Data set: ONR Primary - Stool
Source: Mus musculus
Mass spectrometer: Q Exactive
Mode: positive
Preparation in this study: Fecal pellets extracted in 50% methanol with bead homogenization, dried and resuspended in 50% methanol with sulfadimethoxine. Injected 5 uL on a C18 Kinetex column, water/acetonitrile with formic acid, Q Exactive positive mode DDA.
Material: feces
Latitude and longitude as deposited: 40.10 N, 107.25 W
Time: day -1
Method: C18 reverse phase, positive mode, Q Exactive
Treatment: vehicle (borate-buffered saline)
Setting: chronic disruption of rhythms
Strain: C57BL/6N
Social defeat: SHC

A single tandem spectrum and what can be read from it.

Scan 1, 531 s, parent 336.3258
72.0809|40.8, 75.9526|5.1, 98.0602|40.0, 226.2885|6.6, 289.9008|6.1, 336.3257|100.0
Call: Likely the lipid FA 18:1 amide of pyrrolidine (C22H41NO, [M+H]+). (p = 0.78).
Peak assignments: 72.0809 C4H10N+ | 98.0602 C5H8NO+ | 336.3257 C22H42NO+ (precursor)
